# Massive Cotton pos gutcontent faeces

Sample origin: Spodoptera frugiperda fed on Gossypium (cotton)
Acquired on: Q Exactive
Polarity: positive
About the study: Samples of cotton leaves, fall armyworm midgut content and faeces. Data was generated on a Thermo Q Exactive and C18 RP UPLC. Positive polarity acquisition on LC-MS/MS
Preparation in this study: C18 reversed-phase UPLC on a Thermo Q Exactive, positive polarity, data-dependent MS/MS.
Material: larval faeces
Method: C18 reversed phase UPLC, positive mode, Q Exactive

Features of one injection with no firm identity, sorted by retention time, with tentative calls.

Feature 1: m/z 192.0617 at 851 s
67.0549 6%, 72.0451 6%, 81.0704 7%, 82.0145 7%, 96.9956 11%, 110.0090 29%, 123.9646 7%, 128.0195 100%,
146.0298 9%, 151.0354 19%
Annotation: Small ions: 81.0704 C6H9+.

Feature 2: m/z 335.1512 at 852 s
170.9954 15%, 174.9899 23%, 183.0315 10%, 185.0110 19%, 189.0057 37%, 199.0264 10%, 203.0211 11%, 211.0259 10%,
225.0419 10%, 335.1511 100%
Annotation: Probably not a sample metabolite as such: nickel adduct ion, NiC16H27N3O+. Estimated probability 0.84.

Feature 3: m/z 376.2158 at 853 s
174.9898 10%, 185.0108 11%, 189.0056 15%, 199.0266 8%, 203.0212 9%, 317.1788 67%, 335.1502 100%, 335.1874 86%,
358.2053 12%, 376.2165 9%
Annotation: Probably not a sample metabolite as such: calcium adduct ion, CaC17H37N2O2Cl+. Estimated probability 0.62.

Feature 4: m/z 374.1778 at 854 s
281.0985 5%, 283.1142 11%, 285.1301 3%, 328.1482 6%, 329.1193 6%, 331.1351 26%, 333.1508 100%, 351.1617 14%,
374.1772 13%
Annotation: Reads as metal adduct ion. Estimated probability 0.58.

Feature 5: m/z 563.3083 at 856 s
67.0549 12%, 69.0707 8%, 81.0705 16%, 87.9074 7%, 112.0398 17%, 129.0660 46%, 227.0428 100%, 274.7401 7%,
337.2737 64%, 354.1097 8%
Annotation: Small ions: 129.0660 C5H9N2O2+, 112.0398 C5H6NO2+, 81.0705 C6H9+, 69.0707 C5H9+, 67.0549 C5H7+.

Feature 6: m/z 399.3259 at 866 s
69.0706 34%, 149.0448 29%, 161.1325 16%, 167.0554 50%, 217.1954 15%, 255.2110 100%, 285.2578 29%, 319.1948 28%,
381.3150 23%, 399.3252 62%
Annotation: Small ions: 161.1325 C12H17+, 149.0448 C5H9O5+, 69.0706 C5H9+.

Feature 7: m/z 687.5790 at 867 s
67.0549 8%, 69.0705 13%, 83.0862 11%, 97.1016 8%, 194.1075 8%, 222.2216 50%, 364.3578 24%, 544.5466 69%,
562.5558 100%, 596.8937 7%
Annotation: Tentative composition C39H80N2O5P+. Estimated probability 0.61.
Peak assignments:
  562.5558 = C37H72NO2+
  544.5466 = C37H70NO+
  364.3578 = C24H46NO+
  222.2216 = C15H28N+
  97.1016 = C7H13+
  83.0862 = C6H11+
  69.0705 = C5H9+
  67.0549 = C5H7+
Candidates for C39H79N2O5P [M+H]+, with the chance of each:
  CCCCCCCCCCC=CC(O)C(COP(=O)(O)CCN)NC(=O)CCCCCCCCCCCCCCCCCCCCC (in silico) (9%)
  CCCCCCCCCCCCC=CC(O)C(COP(=O)(O)CCN)NC(=O)CCCCCCCCCCCCCCCCCCC (in silico) (5%)
  none of these (86%)

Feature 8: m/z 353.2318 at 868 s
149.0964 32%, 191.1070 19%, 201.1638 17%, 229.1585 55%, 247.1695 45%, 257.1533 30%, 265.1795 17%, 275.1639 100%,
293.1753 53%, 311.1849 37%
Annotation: Ion C20H33O5+, likely [M+H]+ of C20H32O5; structure open.
